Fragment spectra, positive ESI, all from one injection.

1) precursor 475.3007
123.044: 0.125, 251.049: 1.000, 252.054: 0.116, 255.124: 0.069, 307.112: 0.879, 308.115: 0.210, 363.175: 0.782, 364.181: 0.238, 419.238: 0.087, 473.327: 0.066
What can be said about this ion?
C28H44O4P+; most likely C28H43O4P as [M+H]+. No structure assigned. It comes off at 8.0 min.

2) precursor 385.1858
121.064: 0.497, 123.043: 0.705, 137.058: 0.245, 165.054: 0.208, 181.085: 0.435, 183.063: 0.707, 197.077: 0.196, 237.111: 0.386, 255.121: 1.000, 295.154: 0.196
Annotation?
Best ion formula, uncertain: C17H30NaO8+. It comes off at 10.1 min.
Annotated peaks: m/z 165.054 C9H9O3+ | m/z 183.063 C7H12NaO4+

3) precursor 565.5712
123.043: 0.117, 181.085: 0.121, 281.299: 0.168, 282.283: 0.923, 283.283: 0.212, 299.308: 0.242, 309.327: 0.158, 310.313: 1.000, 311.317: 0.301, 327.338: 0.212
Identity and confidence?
Ion formula C36H73N2O2+; adduct and structure open. A better scan would help confirm this. It comes off at 9.2 min.

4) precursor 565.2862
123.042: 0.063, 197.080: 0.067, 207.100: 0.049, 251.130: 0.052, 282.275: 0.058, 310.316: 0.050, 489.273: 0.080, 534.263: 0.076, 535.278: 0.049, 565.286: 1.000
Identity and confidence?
Best ion formula, uncertain: C34H37N4O4+. A better scan would help confirm this. It comes off at 8.3 min.
Chance of each structure for C34H36N4O4 [M+H]+: 0.22 CCCCc1nc(C)n(-c2ccc3c(c2)C(O)CC3)c(=O)c1Cc1ccc(-c2ccccc2C(=NOC)NC=O)cc1 | 0.06 C=Cc1c2[nH]c(c1C)C=C1NC(=C3c4[nH]c(c(C)c4C(=O)C3C(=O)OC)C=c3[nH]c(c(C=O)c3CC)=C2)C(CC)C1C | 0.72 other

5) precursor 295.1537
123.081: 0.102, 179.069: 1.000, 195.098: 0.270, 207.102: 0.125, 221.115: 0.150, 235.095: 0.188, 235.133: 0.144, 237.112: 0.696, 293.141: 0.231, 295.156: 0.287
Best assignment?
Best ion formula, uncertain: C14H24NaO5+. It comes off at 10.0 min.
Chance of each structure for C14H24O5 [M+Na]+: 0.16 1,2-bis[(4S)-2,2-dimethyl-1,3-dioxolan-4-yl]but-3-en-2-ol, C=CC(O)(CC1COC(C)(C)O1)C1COC(C)(C)O1 | 0.84 other
Annotated peaks: m/z 123.081 C8H11O+ | m/z 207.102 C12H15O3+ loss of C2H9NaO2 | m/z 221.115 C11H18NaO3+ loss of C3H6O2 | m/z 235.095 C11H16NaO4+ loss of C3H8O

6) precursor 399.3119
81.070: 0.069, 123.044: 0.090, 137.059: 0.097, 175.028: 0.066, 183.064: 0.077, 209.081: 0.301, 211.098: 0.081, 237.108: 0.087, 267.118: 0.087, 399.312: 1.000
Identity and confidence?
Low-mass fragments fit 81.070 C6H9+. It comes off at 7.6 min.

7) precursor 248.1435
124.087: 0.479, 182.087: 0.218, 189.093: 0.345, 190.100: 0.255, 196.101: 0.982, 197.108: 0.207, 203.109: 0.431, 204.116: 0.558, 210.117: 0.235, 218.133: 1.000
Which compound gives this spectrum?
Probably not a sample metabolite as such: calcium adduct ion, CaC9H24N2O3+. It comes off at 7.9 min.

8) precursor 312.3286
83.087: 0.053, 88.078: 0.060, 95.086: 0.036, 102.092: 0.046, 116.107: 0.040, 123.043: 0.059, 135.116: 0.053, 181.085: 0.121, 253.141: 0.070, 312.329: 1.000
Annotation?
Ion formula C20H42NO+; adduct and structure open. A better scan would help confirm this. It comes off at 9.1 min.

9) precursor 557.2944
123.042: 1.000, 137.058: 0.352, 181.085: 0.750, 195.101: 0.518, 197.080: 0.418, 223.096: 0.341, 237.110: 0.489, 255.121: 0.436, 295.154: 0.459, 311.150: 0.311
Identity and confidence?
Tentative formulas, best first: C26H46NaO11+ (100% of fragment height). It comes off at 10.1 min.

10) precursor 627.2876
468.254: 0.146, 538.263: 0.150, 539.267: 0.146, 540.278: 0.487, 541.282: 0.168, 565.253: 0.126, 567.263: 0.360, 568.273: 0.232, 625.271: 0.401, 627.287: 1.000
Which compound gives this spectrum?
Neutral losses: C2H4O2 to 567.263. Tentative formulas, best first: C27H47O16+ (93% of fragment height). If right, neutral C27H46O16, [M+H]+. Under C27H47O16+: fragments: 567.263 C25H43O14+, 565.253 C25H41O14+, 539.267 C24H43O13+. It comes off at 7.9 min.

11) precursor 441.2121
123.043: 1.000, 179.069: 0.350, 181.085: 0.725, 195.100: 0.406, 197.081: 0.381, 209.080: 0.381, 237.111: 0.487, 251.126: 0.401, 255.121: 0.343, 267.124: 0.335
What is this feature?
C20H34NaO9+; most likely C20H34O9 as [M+Na]+. No structure assigned. A better scan would help confirm this. It comes off at 10.2 min.
Annotated peaks: m/z 267.124 C14H19O5+

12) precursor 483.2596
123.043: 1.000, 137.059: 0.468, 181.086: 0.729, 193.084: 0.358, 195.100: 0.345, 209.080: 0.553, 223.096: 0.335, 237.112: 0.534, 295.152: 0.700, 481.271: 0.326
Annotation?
Best ion formula, uncertain: C23H40NaO9+. A better scan would help confirm this. It comes off at 10.1 min.
Annotated peaks: m/z 193.084 C9H14NaO3+

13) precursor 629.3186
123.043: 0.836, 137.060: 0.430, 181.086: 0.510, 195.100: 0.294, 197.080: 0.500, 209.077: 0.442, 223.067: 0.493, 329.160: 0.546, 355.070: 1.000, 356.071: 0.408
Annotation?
Likely siloxane background ion. A better scan would help confirm this. It comes off at 8.9 min.

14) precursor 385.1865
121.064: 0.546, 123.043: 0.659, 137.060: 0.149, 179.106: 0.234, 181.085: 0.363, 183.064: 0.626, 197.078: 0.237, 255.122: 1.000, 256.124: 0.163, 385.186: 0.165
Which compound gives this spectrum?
Best ion formula, uncertain: C17H30NaO8+. It comes off at 9.6 min.
Annotated peaks: m/z 179.106 C11H15O2+ | m/z 385.186 C17H30NaO8+ (precursor)

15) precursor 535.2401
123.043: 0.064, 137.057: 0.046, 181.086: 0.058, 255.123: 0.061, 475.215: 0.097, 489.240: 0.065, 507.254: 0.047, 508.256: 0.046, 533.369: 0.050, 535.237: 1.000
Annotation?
Best ion formula, uncertain: C24H39O13+. It comes off at 8.1 min.
Annotated peaks: m/z 475.215 C22H35O11+ loss of C2H4O2 | m/z 535.237 C24H39O13+ (precursor)

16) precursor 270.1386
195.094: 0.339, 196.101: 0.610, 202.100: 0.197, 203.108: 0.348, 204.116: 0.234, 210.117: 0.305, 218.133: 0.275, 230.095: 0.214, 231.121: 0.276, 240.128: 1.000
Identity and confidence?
Neutral losses: CH2O to 240.128, C2H4O2 to 210.117. It comes off at 7.9 min.

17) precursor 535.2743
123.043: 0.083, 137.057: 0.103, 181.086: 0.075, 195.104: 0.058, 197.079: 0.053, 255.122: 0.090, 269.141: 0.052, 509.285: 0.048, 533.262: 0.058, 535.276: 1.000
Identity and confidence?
Unassigned. It comes off at 8.7 min.

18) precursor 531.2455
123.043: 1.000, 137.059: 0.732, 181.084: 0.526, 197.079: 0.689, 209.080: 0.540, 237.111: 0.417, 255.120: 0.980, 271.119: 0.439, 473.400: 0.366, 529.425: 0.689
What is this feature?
Best ion formula, uncertain: C25H39O12+. A better scan would help confirm this. It comes off at 8.6 min.
Annotated peaks: m/z 271.119 C13H19O6+

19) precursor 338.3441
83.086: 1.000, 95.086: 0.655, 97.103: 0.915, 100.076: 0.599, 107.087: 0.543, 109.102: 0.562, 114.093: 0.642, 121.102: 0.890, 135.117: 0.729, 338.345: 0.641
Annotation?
C22H44NO+; most likely C22H43NO as [M+H]+. No structure assigned. Class: Fatty Acyls. It comes off at 9.7 min.
Annotated peaks: m/z 83.086 C6H11+ | m/z 95.086 C7H11+ | m/z 100.076 C5H10NO+ | m/z 107.087 C8H11+ | m/z 109.102 C8H13+ | m/z 114.093 C6H12NO+ | m/z 121.102 C9H13+ | m/z 135.117 C10H15+ | m/z 338.345 C22H44NO+ (precursor)

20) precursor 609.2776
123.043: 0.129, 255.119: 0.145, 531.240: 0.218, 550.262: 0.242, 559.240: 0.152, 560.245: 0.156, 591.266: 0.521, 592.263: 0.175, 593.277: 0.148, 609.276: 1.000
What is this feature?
Neutral losses: H2O to 591.266. Tentative formulas, best first: C31H42N2NaO9+ (85% of fragment height); C28H41N4O11+ (85% of fragment height). It comes off at 8.0 min.

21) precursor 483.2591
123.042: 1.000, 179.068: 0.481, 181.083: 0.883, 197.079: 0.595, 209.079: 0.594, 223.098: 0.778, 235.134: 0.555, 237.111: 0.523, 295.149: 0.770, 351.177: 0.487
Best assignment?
Best ion formula, uncertain: C23H40NaO9+. A better scan would help confirm this. It comes off at 9.3 min.
Annotated peaks: m/z 223.098 C12H15O4+ | m/z 351.177 C17H28NaO6+

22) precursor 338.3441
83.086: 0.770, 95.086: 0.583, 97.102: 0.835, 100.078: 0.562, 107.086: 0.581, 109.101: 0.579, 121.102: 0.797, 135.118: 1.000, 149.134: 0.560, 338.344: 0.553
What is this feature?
C22H44NO+; most likely C22H43NO as [M+H]+. No structure assigned. Class: Fatty Acyls. It comes off at 10.2 min.
Annotated peaks: m/z 83.086 C6H11+ | m/z 95.086 C7H11+ | m/z 97.102 C7H13+ | m/z 107.086 C8H11+ | m/z 109.101 C8H13+ | m/z 121.102 C9H13+ | m/z 135.118 C10H15+ | m/z 149.134 C11H17+ | m/z 338.344 C22H44NO+ (precursor)

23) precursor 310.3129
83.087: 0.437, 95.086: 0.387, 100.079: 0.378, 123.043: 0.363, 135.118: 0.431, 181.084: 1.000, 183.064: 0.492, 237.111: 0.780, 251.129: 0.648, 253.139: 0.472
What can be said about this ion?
Best ion formula, uncertain: C20H40NO+. A better scan would help confirm this. Some main peaks are unassigned, so the spectrum may be mixed. It comes off at 9.2 min.

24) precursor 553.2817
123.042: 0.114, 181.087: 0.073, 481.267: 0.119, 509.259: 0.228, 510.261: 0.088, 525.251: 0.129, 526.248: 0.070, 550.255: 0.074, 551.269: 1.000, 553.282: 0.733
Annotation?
Best ion formula, uncertain: C30H42NaO8+. A better scan would help confirm this. It comes off at 7.6 min.

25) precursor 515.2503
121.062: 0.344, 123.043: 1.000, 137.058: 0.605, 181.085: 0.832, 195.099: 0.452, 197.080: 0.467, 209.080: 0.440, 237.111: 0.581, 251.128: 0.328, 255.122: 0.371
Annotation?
Best ion formula, uncertain: C23H40NaO11+. A better scan would help confirm this. It comes off at 10.4 min.

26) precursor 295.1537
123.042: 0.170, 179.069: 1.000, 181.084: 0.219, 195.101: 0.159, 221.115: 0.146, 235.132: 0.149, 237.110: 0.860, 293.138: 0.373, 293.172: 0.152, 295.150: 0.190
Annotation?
Best ion formula, uncertain: C14H24NaO5+. It comes off at 10.5 min.
Chance of each structure for C14H24O5 [M+Na]+: 0.16 1,2-bis[(4S)-2,2-dimethyl-1,3-dioxolan-4-yl]but-3-en-2-ol, C=CC(O)(CC1COC(C)(C)O1)C1COC(C)(C)O1 | 0.84 other
Annotated peaks: m/z 221.115 C11H18NaO3+ loss of C3H6O2 | m/z 295.150 C14H24NaO5+ (precursor)

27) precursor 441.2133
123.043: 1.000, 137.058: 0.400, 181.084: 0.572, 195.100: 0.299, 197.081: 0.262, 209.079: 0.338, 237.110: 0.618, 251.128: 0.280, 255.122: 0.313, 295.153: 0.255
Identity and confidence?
Best ion formula, uncertain: C20H34NaO9+. A better scan would help confirm this. It comes off at 9.7 min.
Annotated peaks: m/z 295.153 C14H24NaO5+

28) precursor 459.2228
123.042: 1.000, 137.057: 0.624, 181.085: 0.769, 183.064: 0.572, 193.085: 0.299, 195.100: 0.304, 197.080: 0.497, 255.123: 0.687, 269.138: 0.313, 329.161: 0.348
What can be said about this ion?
Best ion formula, uncertain: C20H36NaO10+. Another ion of the same compound would help confirm this. It comes off at 10.3 min.
Annotated peaks: m/z 329.161 C16H25O7+

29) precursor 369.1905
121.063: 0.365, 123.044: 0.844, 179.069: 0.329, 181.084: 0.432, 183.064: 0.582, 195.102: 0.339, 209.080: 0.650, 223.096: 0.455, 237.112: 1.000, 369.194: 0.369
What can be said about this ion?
C19H29O7+; most likely C19H28O7 as [M+H]+. No structure assigned. A better scan would help confirm this. It comes off at 10.4 min.
Chance of each structure for C19H28O7 [M+H]+: 0.17 CC1CCC2C(C)C(OC(=O)CCC(=O)O)OC3OC4(C)CCC1C32O4 | 0.83 other
Annotated peaks: m/z 183.064 C9H11O4+ | m/z 223.096 C12H15O4+ | m/z 369.194 C19H29O7+ (precursor)

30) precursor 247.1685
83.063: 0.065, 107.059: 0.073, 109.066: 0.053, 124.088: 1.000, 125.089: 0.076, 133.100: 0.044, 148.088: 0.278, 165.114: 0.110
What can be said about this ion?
Best ion formula, uncertain: C12H19N6+. It comes off at 9.2 min.
Annotated peaks: m/z 107.059 C6H7N2+ | m/z 124.088 C6H10N3+ | m/z 148.088 C8H10N3+ loss of C4H9N3 | m/z 165.114 C8H13N4+ loss of C4H6N2

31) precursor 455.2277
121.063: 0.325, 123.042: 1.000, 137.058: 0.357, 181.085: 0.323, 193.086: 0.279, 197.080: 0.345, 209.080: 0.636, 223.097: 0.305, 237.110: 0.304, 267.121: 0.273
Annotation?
Best ion formula, uncertain: C23H35O9+. It comes off at 10.0 min.
Annotated peaks: m/z 193.086 C11H13O3+ | m/z 223.097 C12H15O4+ | m/z 267.121 C14H19O5+

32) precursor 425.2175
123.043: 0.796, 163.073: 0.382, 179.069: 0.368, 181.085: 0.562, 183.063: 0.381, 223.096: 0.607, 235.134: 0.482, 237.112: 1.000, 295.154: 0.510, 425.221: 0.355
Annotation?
C20H34NaO8+; most likely C20H34O8 as [M+Na]+. No structure assigned. A better scan would help confirm this. It comes off at 10.3 min.
Annotated peaks: m/z 163.073 C8H12NaO2+ | m/z 183.063 C7H12NaO4+

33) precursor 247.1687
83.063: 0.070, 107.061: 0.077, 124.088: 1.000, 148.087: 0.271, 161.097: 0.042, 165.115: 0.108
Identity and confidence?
Best ion formula, uncertain: C12H19N6+. It comes off at 9.8 min.
Annotated peaks: m/z 107.061 C6H7N2+ | m/z 124.088 C6H10N3+ | m/z 148.087 C8H10N3+ loss of C4H9N3

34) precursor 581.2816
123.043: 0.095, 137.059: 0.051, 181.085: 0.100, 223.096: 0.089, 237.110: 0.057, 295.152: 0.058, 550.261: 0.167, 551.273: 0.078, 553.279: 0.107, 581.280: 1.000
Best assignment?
Neutral losses: CH2O to 551.273. It comes off at 8.4 min.

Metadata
Sample origin: Ceratotherium simum simum
Mass spectrometer: maXis
Preparation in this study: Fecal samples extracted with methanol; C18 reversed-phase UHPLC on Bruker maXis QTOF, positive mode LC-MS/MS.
Extract: methanol
Method: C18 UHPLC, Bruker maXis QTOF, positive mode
Material: feces
Data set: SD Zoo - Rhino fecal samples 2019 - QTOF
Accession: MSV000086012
